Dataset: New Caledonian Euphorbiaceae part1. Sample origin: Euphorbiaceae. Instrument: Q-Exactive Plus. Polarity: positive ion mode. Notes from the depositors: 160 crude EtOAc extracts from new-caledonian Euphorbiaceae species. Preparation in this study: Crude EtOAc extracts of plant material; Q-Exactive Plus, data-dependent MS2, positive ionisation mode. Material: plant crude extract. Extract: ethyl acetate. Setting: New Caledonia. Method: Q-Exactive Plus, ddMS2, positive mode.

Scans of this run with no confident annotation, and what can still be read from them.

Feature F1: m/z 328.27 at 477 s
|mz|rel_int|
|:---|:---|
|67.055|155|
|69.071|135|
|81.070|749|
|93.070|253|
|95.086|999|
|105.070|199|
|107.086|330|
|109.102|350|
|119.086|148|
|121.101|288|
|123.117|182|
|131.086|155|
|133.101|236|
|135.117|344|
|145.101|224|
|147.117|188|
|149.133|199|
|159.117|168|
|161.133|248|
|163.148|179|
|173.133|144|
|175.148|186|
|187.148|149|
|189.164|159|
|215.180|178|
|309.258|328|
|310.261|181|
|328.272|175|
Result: Small ions: 109.102 C8H13+, 95.086 C7H11+, 81.070 C6H9+. No confident formula. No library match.

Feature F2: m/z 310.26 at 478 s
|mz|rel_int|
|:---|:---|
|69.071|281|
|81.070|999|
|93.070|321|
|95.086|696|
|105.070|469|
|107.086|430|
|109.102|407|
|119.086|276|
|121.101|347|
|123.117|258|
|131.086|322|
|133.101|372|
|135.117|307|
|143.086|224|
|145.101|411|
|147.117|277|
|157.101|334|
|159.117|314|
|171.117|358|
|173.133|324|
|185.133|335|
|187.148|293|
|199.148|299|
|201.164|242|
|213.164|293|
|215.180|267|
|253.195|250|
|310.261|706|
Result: Small ions: 105.070 C8H9+, 95.086 C7H11+, 81.070 C6H9+. No confident formula. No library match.

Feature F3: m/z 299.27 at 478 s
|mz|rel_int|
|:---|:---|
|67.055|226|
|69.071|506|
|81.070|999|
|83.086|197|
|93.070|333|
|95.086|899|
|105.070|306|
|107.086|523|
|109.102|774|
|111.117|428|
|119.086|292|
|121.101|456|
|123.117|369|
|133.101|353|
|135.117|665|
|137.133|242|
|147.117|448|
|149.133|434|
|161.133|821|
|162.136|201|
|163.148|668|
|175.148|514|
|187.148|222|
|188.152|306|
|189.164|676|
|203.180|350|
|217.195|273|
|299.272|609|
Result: Small ions: 109.102 C8H13+, 95.086 C7H11+, 81.070 C6H9+. No confident formula. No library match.

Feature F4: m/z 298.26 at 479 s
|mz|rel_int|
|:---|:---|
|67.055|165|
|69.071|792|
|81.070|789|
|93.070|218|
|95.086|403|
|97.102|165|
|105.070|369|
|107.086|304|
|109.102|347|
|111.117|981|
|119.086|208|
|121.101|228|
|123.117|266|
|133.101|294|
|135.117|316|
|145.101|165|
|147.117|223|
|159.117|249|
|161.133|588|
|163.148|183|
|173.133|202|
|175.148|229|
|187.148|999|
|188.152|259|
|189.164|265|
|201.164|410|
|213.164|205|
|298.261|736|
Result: Small ions: 95.086 C7H11+, 81.070 C6H9+, 69.071 C5H9+. No confident formula. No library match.

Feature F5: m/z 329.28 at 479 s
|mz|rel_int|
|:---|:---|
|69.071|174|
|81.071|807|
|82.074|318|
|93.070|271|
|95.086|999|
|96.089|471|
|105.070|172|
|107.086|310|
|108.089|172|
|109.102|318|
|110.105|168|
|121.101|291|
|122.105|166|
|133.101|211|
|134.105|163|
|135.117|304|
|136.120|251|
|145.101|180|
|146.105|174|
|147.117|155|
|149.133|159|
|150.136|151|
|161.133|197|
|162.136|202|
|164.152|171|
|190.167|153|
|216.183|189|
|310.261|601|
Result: Small ions: 109.102 C8H13+, 95.086 C7H11+, 81.071 C6H9+. No confident formula. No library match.

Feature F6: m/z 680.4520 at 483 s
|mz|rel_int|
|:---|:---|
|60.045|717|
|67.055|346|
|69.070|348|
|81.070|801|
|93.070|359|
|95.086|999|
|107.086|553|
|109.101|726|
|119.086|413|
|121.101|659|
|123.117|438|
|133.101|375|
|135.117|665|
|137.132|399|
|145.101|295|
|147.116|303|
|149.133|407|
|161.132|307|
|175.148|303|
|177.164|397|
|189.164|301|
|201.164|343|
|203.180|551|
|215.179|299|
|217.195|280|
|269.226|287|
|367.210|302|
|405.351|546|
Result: Small ions: 109.101 C8H13+, 95.086 C7H11+, 81.070 C6H9+. No confident formula. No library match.

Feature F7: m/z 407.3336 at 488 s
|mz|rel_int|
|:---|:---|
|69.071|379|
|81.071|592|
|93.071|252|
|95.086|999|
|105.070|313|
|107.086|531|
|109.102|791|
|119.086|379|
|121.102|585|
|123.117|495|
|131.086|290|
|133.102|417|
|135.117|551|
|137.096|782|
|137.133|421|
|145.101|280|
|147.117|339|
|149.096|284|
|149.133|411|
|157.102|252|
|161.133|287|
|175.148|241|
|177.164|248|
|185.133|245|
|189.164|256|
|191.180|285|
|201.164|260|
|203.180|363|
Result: Small ions: 109.102 C8H13+, 95.086 C7H11+, 81.071 C6H9+. No confident formula. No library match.

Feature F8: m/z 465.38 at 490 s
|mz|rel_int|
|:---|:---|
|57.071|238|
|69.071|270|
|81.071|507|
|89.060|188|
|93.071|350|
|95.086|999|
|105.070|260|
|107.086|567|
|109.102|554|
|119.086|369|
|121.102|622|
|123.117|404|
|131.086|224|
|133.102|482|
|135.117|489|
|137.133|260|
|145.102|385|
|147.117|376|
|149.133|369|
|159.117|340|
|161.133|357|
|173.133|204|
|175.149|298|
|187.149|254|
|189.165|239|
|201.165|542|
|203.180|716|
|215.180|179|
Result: Small ions: 109.102 C8H13+, 107.086 C8H11+, 95.086 C7H11+. No confident formula. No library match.

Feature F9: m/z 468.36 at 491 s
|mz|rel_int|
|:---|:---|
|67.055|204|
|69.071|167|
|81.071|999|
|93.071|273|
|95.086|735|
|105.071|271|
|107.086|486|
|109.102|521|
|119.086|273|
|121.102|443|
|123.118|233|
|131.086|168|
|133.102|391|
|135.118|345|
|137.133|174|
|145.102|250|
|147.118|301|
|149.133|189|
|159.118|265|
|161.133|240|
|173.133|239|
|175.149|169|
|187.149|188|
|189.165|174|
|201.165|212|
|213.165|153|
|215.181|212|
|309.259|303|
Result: Small ions: 109.102 C8H13+, 95.086 C7H11+, 81.071 C6H9+. No confident formula. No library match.

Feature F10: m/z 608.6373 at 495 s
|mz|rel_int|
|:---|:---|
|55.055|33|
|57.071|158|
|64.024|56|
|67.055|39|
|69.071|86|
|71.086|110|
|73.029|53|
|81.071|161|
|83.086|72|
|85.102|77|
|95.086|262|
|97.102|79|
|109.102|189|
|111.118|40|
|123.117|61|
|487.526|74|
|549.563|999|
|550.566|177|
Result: Small ions: 109.102 C8H13+, 95.086 C7H11+, 81.071 C6H9+. No confident formula. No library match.

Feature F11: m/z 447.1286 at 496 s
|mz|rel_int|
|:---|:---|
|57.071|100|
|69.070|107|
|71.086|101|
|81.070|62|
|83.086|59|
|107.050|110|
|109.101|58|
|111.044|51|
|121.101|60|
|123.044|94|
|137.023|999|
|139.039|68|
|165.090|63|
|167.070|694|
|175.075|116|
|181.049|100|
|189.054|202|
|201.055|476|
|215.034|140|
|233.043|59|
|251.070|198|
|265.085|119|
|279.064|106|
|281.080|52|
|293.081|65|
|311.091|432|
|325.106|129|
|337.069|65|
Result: Small ions: 71.086 C5H11+, 69.070 C5H9+, 57.071 C4H9+. No confident formula. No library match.

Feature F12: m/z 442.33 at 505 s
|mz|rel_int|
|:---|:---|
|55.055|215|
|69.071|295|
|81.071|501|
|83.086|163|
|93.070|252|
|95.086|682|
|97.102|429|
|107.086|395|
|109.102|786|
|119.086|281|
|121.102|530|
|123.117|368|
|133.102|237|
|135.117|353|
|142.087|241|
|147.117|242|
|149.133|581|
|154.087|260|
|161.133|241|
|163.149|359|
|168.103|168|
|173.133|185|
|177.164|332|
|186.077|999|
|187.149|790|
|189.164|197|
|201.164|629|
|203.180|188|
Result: Small ions: 109.102 C8H13+, 95.086 C7H11+, 81.071 C6H9+. No confident formula. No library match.

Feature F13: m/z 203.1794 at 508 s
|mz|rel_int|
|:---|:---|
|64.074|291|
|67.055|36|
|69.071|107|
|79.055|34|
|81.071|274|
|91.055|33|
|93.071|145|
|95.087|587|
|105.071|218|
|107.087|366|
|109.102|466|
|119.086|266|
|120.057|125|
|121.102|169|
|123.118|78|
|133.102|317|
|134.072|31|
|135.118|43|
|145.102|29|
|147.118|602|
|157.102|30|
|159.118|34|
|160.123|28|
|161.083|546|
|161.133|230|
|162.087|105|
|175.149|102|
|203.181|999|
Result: Small ions: 109.102 C8H13+, 107.087 C8H11+, 95.087 C7H11+. No confident formula. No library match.

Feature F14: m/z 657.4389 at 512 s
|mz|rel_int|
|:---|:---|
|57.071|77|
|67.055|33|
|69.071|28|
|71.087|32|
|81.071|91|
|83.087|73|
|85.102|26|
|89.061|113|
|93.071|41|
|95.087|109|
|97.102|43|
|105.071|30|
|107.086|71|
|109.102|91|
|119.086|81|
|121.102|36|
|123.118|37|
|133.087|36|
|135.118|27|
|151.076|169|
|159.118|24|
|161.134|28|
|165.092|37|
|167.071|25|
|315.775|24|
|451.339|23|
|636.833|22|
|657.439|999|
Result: Small ions: 95.087 C7H11+, 89.061 C4H9O2+, 81.071 C6H9+. Possible markers: 89.061 (polyethylene glycol unit). No confident formula. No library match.

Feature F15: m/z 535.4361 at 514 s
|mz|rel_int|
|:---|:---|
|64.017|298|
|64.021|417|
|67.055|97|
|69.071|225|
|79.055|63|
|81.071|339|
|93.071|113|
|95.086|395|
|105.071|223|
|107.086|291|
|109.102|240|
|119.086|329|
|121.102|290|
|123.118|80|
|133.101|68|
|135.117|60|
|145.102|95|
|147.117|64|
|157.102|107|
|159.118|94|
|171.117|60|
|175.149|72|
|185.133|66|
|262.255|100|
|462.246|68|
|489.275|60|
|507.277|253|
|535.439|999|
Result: Small ions: 119.086 C9H11+, 95.086 C7H11+, 81.071 C6H9+. No confident formula. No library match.

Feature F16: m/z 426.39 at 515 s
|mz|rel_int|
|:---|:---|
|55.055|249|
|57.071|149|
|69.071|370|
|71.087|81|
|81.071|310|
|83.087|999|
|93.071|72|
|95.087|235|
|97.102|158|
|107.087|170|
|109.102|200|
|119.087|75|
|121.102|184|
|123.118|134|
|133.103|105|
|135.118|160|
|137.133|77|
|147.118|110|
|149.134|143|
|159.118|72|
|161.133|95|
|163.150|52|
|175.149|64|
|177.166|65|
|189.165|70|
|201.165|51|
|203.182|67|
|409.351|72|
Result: Small ions: 83.087 C6H11+, 81.071 C6H9+, 69.071 C5H9+. No confident formula. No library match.

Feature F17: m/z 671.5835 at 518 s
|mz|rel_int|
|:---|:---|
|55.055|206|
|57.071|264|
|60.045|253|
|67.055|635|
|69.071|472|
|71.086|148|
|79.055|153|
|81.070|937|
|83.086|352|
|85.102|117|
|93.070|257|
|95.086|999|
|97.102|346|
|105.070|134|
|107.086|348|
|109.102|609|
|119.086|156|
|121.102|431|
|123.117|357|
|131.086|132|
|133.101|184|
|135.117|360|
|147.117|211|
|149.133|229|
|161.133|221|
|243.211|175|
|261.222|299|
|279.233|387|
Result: Small ions: 95.086 C7H11+, 81.070 C6H9+, 67.055 C5H7+. No confident formula. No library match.

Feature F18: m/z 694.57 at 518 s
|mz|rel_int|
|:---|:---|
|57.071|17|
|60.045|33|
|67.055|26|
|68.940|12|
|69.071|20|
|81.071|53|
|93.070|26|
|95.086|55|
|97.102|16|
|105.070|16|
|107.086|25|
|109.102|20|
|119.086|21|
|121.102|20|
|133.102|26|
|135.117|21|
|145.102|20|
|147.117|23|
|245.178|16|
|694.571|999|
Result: Small ions: 95.086 C7H11+, 81.071 C6H9+, 60.045 C2H6NO+. No confident formula. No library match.

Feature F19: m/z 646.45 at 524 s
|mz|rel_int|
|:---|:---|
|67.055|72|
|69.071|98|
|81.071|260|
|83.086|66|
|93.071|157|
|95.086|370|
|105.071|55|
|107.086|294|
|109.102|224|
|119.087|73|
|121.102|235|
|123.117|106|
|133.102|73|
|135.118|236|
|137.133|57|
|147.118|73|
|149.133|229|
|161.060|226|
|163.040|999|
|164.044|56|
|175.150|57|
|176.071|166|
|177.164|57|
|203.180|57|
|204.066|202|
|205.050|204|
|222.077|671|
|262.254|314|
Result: Small ions: 107.086 C8H11+, 95.086 C7H11+, 81.071 C6H9+. No confident formula. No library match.
